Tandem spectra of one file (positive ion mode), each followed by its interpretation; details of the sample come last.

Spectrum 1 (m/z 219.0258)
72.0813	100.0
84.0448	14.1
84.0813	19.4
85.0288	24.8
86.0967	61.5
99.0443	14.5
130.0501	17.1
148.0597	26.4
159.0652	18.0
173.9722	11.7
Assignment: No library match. No confident formula. Fragments with one fitting formula: 99.0443 C5H7O2+, 85.0288 C4H5O2+. It comes off at 84 s.

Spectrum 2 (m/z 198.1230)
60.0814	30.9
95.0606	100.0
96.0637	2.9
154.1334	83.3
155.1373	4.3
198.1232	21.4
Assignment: [M+H]+ of C9H15N3O2, probably Hercynine, C[N+](C)(C)C(Cc1cnc[nH]1)C(=O)[O-]. Class: Carboxylic acids and derivatives. It comes off at 79 s.
Peaks: 60.0814 C3H10N+ protonated trimethylamine; 95.0606 C5H7N2+; 154.1334 C8H16N3+ (loss of CO2); 198.1232 C9H16N3O2+ (precursor)
Structure candidates for C9H15N3O2 [M+H]+, most likely first: Hercynine, C[N+](C)(C)C(Cc1cnc[nH]1)C(=O)[O-]: 0.70; something else: 0.30

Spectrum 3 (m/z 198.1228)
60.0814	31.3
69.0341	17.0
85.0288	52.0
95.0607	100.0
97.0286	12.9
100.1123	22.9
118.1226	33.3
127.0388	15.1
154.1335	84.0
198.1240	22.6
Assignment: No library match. Ranked ion formulas (unconfirmed): C9H16N3O2+ 0.78. If C9H16N3O2+: main product ions: 154.1335 C8H16N3+, 100.1123 C6H14N+, 97.0286 C5H5O2+, 95.0607 C5H7N2+, 85.0288 C4H5O2+, 69.0341 C4H5O+, 60.0814 C3H10N+. Precursor loses CO2 to 154.1335. It comes off at 100 s.

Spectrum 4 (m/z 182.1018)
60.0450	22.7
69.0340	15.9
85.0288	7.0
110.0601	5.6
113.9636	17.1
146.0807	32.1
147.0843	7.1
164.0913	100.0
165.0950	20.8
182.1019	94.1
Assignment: [M+H]+ of C6H15NO5; best candidate, uncertain: Glucamine, NCC(O)C(O)C(O)C(O)CO. Class: Organooxygen compounds. It comes off at 73 s.
Peaks: 60.0450 C2H6NO+; 69.0340 C4H5O+; 85.0288 C4H5O2+ (loss of C2H11NO3); 110.0601 C6H8NO+ (loss of H8O4); 146.0807 C6H12NO3+ (loss of 2 H2O); 164.0913 C6H14NO4+ (loss of H2O); 182.1019 C6H16NO5+ (precursor)
Structure candidates for C6H15NO5 [M+H]+, most likely first: Glucamine, NCC(O)C(O)C(O)C(O)CO: 0.59; 2-amino-2-deoxy-mannitol, NC(CO)C(O)C(O)C(O)CO: 0.06; 4-amino-2-(1,2-dihydroxyethoxy)butane-1,3-diol, NCC(O)C(CO)OC(O)CO: 0.03; something else: 0.32

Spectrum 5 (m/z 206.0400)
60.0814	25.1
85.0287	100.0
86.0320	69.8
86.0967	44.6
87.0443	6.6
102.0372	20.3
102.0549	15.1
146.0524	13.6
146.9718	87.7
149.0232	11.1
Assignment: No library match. No confident formula. It comes off at 103 s.

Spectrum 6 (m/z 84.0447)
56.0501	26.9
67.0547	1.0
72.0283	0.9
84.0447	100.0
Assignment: Tentative composition C4H6NO+. It comes off at 85 s.
Peaks: 56.0501 C3H6N+ (loss of CO); 84.0447 C4H6NO+ (precursor)

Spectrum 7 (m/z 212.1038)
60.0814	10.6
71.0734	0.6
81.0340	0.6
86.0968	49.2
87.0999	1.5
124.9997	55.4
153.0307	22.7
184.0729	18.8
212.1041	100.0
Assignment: [M]+ of C7H19NO4P, probably 2-[ethoxy(hydroxy)phosphoryl]oxyethyl-trimethylazanium, CCOP(=O)(O)OCC[N+](C)(C)C. It comes off at 108 s.
Peaks: 60.0814 C3H10N+ protonated trimethylamine; 86.0968 C5H12N+; 124.9997 C2H6O4P+ (loss of C5H13N); 153.0307 C4H10O4P+ from *CCOP(=O)(O)OCC; 184.0729 C5H15NO4P+ phosphocholine head group; 212.1041 C7H19NO4P+ (precursor)
Structure candidates for C7H19NO4P [M]+, most likely first: 2-[ethoxy(hydroxy)phosphoryl]oxyethyl-trimethylazanium, CCOP(=O)(O)OCC[N+](C)(C)C: 0.79; something else: 0.21

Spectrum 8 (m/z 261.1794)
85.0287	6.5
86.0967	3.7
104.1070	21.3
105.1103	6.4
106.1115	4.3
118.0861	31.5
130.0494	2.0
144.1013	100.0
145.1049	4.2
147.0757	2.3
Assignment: Tentative composition C12H25N2O4+. It comes off at 88 s.
Peaks: 85.0287 C4H5O2+; 104.1070 C5H14NO+; 118.0861 C5H12NO2+; 144.1013 C7H14NO2+

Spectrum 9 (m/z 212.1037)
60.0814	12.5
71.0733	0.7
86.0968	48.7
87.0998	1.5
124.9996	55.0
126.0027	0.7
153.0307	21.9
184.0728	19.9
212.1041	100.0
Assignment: [M]+ of C7H19NO4P, probably 2-[ethoxy(hydroxy)phosphoryl]oxyethyl-trimethylazanium, CCOP(=O)(O)OCC[N+](C)(C)C. It comes off at 98 s.
Peaks: 60.0814 C3H10N+ protonated trimethylamine; 86.0968 C5H12N+; 124.9996 C2H6O4P+ (loss of C5H13N); 153.0307 C4H10O4P+ from *CCOP(=O)(O)OCC; 184.0728 C5H15NO4P+ phosphocholine head group; 212.1041 C7H19NO4P+ (precursor)
Structure candidates for C7H19NO4P [M]+, most likely first: 2-[ethoxy(hydroxy)phosphoryl]oxyethyl-trimethylazanium, CCOP(=O)(O)OCC[N+](C)(C)C: 0.79; something else: 0.21

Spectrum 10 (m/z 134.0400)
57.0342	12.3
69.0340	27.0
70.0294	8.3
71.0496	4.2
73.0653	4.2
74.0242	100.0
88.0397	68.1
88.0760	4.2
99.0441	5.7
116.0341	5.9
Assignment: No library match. No confident formula. Fragments with one fitting formula: 70.0294 C3H4NO+. It comes off at 89 s.

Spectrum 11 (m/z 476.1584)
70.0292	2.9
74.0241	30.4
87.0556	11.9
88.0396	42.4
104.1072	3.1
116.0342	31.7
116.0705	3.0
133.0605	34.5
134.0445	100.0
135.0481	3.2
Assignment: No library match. Ranked ion formulas (unconfirmed): C29H22N3O4+ 0.44. Fragments with one fitting formula: 116.0342 C4H6NO3+, 88.0396 C3H6NO2+, 87.0556 C3H7N2O+, 74.0241 C2H4NO2+. It comes off at 89 s.

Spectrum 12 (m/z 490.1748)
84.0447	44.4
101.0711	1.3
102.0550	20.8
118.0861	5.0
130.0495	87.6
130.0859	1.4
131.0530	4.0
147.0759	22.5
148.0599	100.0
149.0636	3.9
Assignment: Likely magnesium adduct ion: MgC17H30N4O11+. It comes off at 85 s.

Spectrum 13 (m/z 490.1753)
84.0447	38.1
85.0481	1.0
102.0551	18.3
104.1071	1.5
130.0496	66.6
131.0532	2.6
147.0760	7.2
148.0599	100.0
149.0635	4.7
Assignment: Likely magnesium adduct ion: MgC17H30N4O11+. It comes off at 106 s.

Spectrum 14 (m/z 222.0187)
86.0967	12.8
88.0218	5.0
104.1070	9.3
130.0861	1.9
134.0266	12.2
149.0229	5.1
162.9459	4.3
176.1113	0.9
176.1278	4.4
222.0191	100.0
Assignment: [M+K]+ of C5H13NO4S, probably choline sulfate, C[N+](C)(C)CCOS(=O)(=O)[O-]. Class: Organic sulfuric acids and derivatives. This ion alone may not settle the call. It comes off at 87 s.
Peaks: 86.0967 C5H12N+; 88.0218 C3H6NS+; 134.0266 C4H8NO2S+ (loss of CH5KO2); 162.9459 C2H4KO4S+ (loss of C3H9N); 222.0191 C5H13KNO4S+ (precursor)

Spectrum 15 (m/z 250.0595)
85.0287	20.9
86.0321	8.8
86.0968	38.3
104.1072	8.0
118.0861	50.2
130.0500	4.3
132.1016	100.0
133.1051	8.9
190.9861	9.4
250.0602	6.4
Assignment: Tentative composition C7H18KNO4P+. This ion alone may not settle the call. It comes off at 90 s.

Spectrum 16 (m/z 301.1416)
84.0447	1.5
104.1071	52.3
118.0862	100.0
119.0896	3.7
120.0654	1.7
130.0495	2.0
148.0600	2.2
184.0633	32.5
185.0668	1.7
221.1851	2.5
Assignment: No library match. No confident formula. Fragments with one fitting formula: 118.0862 C5H12NO2+, 104.1071 C5H14NO+. It comes off at 88 s.

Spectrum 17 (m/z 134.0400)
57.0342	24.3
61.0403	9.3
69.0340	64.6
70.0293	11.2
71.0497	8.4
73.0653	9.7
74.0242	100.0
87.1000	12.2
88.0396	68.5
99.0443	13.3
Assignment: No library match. No confident formula. Fragments with one fitting formula: 73.0653 C4H9O+, 71.0497 C4H7O+, 70.0293 C3H4NO+. It comes off at 101 s.

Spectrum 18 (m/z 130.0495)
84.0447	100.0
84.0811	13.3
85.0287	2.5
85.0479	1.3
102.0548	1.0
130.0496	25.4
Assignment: The ion is C5H8NO3+. It comes off at 94 s.
Peaks: 84.0447 C4H6NO+ (loss of CH2O2); 130.0496 C5H8NO3+ (precursor)
Structure candidates, most likely first: glutamic acid, NC(CCC(=O)O)C(=O)O as [M+H-H2O]+: 0.30; 2-methylidene-1,3-oxazolidine-4-carboxylic acid, C=C1NC(C(=O)O)CO1 as [M+H]+: 0.04; something else: 0.66

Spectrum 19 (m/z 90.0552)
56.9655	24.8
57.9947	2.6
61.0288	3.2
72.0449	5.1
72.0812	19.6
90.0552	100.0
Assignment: C3H8NO2+; most likely C3H7NO2 as [M+H]+. No structure assigned. It comes off at 85 s.

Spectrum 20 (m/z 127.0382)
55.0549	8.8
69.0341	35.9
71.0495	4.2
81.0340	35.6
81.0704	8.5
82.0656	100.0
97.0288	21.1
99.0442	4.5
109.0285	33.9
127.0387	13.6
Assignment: The ion is C6H7O3+. May be an in-source fragment. It comes off at 100 s.
Peaks: 55.0549 C4H7+ (loss of C2O3); 69.0341 C4H5O+ (loss of C2H2O2); 71.0495 C4H7O+ (loss of C2O2); 81.0340 C5H5O+ (loss of CH2O2); 97.0288 C5H5O2+ (loss of CH2O); 99.0442 C5H7O2+ (loss of CO); 109.0285 C6H5O2+ (loss of H2O); 127.0387 C6H7O3+ (precursor)

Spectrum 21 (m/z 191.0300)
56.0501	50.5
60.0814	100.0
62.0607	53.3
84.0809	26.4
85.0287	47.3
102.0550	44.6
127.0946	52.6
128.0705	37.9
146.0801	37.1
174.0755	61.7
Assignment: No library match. No confident formula. Fragments with one fitting formula: 85.0287 C4H5O2+. It comes off at 96 s.

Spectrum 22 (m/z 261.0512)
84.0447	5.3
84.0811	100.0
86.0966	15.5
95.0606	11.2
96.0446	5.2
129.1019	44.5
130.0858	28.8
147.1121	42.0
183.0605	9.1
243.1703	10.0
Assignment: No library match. No confident formula. Fragments with one fitting formula: 96.0446 C5H6NO+. It comes off at 81 s.

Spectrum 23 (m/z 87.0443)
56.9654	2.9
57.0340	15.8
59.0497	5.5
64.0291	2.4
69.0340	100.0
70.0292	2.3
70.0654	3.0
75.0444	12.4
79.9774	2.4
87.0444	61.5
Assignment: C4H7O2+; most likely C4H6O2 as [M+H]+. No structure assigned. It comes off at 94 s.
Peaks: 57.0340 C3H5O+ (loss of CH2O); 59.0497 C3H7O+ (loss of CO); 69.0340 C4H5O+ (loss of H2O); 87.0444 C4H7O2+ (precursor)

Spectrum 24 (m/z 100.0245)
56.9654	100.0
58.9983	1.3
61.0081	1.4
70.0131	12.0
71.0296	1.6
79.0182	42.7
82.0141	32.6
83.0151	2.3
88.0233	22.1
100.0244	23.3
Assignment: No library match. No confident formula. Precursor loses H2O to 82.0141, CH2O to 70.0131. It comes off at 73 s.

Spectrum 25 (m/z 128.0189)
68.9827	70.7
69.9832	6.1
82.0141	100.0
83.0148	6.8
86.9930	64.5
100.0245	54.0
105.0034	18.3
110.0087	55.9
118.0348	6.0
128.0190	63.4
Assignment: Likely magnesium adduct ion: MgC3H6NO3+. It comes off at 73 s.

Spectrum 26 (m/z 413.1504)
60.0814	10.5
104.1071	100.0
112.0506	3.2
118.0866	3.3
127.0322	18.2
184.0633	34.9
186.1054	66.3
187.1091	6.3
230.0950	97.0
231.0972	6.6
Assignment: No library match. No confident formula. Fragments with one fitting formula: 104.1071 C5H14NO+, 60.0814 C3H10N+. It comes off at 102 s.

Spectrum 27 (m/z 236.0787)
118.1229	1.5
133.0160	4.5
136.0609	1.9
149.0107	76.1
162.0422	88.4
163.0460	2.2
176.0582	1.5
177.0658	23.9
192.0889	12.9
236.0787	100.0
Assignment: [M+K]+ of C9H15N3O2; best candidate, uncertain: Hercynine, C[N+](C)(C)C(Cc1cnc[nH]1)C(=O)[O-]. This ion alone may not settle the call. It comes off at 82 s.
Peaks: 133.0160 C5H6KN2+; 149.0107 C5H6KN2O+ (loss of C4H9NO); 162.0422 C6H9KN3+ (loss of C3H6O2); 192.0889 C8H15KN3+ (loss of CO2); 236.0787 C9H15KN3O2+ (precursor)

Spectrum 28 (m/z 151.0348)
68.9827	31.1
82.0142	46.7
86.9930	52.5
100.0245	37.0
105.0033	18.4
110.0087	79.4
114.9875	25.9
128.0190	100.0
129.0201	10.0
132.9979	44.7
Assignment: Likely magnesium adduct ion: MgC5H7N2O2+. This scan alone may not settle the call. It comes off at 64 s.

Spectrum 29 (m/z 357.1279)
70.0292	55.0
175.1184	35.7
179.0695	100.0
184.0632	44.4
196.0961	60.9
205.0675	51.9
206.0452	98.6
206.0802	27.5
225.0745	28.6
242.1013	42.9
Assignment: Tentative composition C15H21N2O8+. It comes off at 108 s.
Peaks: 70.0292 C3H4NO+; 179.0695 C10H11O3+; 184.0632 C11H8N2O+•; 196.0961 C10H14NO3+; 206.0452 C10H8NO4+; 206.0802 C11H12NO3+; 242.1013 C11H16NO5+

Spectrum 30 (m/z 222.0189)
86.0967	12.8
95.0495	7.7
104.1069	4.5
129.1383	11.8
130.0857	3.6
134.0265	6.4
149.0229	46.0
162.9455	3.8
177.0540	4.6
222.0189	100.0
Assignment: Tentative composition C5H13KNO4S+. This ion alone may not settle the call. It comes off at 108 s.

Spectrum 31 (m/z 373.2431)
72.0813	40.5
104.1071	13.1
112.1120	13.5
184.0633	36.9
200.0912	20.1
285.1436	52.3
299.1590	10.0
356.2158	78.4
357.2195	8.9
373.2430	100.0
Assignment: C17H33N4O5+; most likely C17H32N4O5 as [M+H]+. No structure assigned. Class: Carboxylic acids and derivatives. It comes off at 104 s.
Peaks: 72.0813 C4H10N+; 104.1071 C5H14NO+; 112.1120 C7H14N+; 184.0633 C11H8N2O+•; 200.0912 C9H14NO4+; 285.1436 C13H21N2O5+ (loss of C4H12N2); 299.1590 C14H23N2O5+ (loss of C3H10N2); 373.2430 C17H33N4O5+ (precursor)
Structure candidates for C17H32N4O5 [M+H]+, most likely first: Kojistatin A, CCC(C)C(NC(=O)C1OC1C(=O)O)C(=O)NCCCCNCCCN: 0.23; CC(C)CC(NC(=O)C1OC1C(=O)O)C(=O)N(CCCN)CCCCN: 0.06; CC(C)CC(NC(=O)C1OC1C(=O)O)C(=O)NCCCCNCCCN (in silico): 0.03; something else: 0.68

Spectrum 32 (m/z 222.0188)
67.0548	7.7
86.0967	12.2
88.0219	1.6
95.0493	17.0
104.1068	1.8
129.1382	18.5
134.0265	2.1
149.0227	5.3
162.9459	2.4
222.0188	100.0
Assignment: Tentative composition C5H13KNO4S+. This ion alone may not settle the call. It comes off at 98 s.

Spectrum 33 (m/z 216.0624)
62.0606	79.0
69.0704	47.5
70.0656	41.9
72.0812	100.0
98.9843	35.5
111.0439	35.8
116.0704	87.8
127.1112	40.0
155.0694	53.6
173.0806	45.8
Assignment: [M+H]+ of C5H14NO6P, probably glycerol-3-phosphoethanolamine, NCCOP(=O)(O)OCC(O)CO. It comes off at 107 s.
Peaks: 62.0606 C2H8NO+; 69.0704 C5H9+; 70.0656 C4H8N+; 72.0812 C4H10N+; 98.9843 H4O4P+; 116.0704 C5H10NO2+ (loss of H5O4P)
Structure candidates for C5H14NO6P [M+H]+, most likely first: glycerol-3-phosphoethanolamine, NCCOP(=O)(O)OCC(O)CO: 0.84; something else: 0.16

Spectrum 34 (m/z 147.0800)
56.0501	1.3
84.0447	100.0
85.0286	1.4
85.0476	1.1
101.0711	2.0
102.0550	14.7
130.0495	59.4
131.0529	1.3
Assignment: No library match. No confident formula. It comes off at 95 s.

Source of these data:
Listed for the study as a whole: Bacteria, Fungi
Mass spectrometer: Q Exactive Plus
Material: building material coupon swab
Setting: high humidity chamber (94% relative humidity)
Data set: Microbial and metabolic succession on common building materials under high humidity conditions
